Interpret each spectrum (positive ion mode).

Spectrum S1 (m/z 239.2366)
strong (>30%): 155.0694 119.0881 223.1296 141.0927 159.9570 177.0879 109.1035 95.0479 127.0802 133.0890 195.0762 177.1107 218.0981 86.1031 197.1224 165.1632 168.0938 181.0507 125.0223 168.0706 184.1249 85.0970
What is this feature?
Ion formula probably C16H31O+. A better scan would help confirm this. Some main peaks are unassigned, so the spectrum may be mixed. RT = 105 s

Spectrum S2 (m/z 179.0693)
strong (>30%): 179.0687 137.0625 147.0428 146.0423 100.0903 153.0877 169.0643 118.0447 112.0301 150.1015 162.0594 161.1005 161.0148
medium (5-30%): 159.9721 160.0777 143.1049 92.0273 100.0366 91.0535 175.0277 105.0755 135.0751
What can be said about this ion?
Ion formula probably C8H12NaO3+. Another ion of the same compound would help confirm this. Some main peaks are unassigned, so the spectrum may be mixed. RT = 68 s

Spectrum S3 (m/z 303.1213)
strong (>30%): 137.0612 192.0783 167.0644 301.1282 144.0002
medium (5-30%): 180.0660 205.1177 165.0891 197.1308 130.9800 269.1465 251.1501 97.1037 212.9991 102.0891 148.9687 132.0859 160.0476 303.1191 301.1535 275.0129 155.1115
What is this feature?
Ion formula probably C15H20NaO5+. Some main peaks are unassigned, so the spectrum may be mixed. RT = 103 s

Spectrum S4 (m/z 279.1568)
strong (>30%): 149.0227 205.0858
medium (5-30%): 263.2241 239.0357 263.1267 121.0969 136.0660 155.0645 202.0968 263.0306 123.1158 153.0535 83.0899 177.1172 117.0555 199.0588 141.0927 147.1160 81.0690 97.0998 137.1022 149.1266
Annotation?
Ion formula probably C14H24NaO4+. Some main peaks are unassigned, so the spectrum may be mixed. RT = 110 s

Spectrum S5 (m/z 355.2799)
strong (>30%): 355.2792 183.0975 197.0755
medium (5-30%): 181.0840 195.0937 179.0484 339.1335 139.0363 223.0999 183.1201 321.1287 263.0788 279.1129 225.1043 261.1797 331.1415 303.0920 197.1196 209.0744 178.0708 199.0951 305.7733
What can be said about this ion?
No confident match or formula. RT = 103 s

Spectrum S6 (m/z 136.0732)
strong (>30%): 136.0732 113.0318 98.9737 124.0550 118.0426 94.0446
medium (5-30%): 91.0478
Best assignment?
Ion formula probably C6H11NNaO+. A better scan would help confirm this. RT = 96 s

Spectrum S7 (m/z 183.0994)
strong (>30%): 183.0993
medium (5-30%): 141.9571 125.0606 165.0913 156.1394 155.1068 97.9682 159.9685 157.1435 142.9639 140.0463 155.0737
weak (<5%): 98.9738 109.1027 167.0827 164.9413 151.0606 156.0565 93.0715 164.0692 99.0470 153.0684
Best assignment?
Ion formula probably C6H11N6O+. A better scan would help confirm this. RT = 82 s

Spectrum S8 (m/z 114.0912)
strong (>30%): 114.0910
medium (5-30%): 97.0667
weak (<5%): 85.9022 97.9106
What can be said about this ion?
Composition C6H12NO+; not identified further. RT = 80 s

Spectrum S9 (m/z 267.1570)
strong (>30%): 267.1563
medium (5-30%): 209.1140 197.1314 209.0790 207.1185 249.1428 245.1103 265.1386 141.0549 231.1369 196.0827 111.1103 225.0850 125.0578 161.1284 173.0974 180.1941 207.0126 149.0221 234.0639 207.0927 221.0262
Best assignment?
Ion formula probably C13H24NaO4+. RT = 103 s

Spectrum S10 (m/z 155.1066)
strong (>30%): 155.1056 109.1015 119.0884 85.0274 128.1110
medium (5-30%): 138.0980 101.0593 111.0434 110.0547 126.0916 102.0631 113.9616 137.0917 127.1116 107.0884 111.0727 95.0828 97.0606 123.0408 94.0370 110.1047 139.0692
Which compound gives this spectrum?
Composition C9H15O2+; not identified further. RT = 93 s

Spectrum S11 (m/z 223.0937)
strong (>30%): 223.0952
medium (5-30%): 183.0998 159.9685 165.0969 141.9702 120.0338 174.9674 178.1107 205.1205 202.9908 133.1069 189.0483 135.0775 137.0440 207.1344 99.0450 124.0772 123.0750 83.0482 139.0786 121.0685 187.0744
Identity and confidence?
Ion formula probably C10H16NaO4+. A better scan would help confirm this. Some main peaks are unassigned, so the spectrum may be mixed. RT = 93 s

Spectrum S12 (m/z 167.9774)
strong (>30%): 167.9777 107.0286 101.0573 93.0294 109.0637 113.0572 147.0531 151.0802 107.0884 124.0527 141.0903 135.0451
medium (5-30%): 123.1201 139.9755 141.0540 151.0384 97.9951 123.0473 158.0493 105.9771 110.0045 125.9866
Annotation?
No annotation. RT = 86 s

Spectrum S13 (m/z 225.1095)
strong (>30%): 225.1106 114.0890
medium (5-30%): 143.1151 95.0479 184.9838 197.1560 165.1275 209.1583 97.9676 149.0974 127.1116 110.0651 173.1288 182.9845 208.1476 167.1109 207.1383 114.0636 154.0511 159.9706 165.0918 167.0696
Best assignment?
Ion formula probably C10H18NaO4+. This spectrum alone may not be enough to confirm it. Some main peaks are unassigned, so the spectrum may be mixed. RT = 85 s

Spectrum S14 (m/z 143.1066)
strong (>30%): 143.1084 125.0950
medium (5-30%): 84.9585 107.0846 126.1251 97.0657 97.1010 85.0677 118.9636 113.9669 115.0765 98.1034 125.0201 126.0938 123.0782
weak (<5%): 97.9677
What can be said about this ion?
Precursor loses H2O to 125.0950, 2 H2O to 107.0846, CH2O2 to 97.1010, C2H6O to 97.0657. Low-mass fragments fit 97.1010 C7H13+, 97.0657 C6H9O+. RT = 85 s

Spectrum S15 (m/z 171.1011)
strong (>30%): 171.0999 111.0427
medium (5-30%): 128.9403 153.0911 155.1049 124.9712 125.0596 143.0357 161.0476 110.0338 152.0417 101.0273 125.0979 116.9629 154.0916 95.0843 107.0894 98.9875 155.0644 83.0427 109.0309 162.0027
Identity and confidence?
Precursor loses H2O to 153.0911, C2H6O to 125.0596. RT = 96 s

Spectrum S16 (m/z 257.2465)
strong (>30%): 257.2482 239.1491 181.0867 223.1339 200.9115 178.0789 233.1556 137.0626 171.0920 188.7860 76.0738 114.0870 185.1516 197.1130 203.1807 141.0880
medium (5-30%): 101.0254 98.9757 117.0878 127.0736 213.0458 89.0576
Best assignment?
Ion formula probably C16H33O2+. A better scan would help confirm this. Some main peaks are unassigned, so the spectrum may be mixed. RT = 98 s

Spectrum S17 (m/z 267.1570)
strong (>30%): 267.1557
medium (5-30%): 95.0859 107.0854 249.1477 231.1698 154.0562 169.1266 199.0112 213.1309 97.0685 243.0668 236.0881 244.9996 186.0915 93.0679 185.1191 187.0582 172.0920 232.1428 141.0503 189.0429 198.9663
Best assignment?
Ion formula probably C13H24NaO4+. RT = 70 s

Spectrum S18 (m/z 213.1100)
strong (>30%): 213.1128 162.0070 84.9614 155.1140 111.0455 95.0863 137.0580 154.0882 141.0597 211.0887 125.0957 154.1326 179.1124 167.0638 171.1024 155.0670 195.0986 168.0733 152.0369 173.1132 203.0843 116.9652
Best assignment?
Precursor loses H2O to 195.0986. Low-mass fragments fit 171.1024 C9H15O3+. RT = 81 s

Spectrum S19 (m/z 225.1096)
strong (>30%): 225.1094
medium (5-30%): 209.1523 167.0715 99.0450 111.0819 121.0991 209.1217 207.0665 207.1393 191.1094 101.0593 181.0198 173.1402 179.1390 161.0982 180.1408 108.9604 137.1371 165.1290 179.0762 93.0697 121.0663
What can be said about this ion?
Ion formula probably C10H18NaO4+. A better scan would help confirm this. RT = 108 s

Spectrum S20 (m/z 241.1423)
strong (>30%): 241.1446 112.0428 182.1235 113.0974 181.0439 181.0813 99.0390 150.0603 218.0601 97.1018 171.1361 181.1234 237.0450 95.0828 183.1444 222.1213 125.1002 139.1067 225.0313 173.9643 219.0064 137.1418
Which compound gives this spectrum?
Ion formula probably C13H21O4+. A better scan would help confirm this. Some main peaks are unassigned, so the spectrum may be mixed. RT = 72 s

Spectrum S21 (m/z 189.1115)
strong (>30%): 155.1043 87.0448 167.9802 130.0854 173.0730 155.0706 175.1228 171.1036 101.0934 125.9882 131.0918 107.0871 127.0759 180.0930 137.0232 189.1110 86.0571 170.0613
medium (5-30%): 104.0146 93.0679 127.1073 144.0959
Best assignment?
Ion formula probably C9H17O4+. A better scan would help confirm this. Some main peaks are unassigned, so the spectrum may be mixed. RT = 82 s

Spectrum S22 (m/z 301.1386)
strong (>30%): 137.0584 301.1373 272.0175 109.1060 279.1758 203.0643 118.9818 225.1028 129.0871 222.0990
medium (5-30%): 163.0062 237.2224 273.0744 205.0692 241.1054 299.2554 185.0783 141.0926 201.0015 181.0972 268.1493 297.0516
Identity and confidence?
Ion formula probably C13H21N2O6+. This spectrum alone may not be enough to confirm it. Some main peaks are unassigned, so the spectrum may be mixed. RT = 68 s

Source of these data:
Listed for the study as a whole: Homo sapiens, environmental samples
MS platform: maXis
Study design: Untargeted MS/MS of swabs from human skin (hand) and from surfaces in their homes (walls and floors of living room, bedroom, kitchen, bathroom) in Amazon cities. The design allows comparing body skin with house surfaces and surfaces between rooms and cities.
Preparation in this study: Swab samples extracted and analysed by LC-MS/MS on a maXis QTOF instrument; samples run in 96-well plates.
Material: house wall surface
Title: Amazon skin and environmental samples
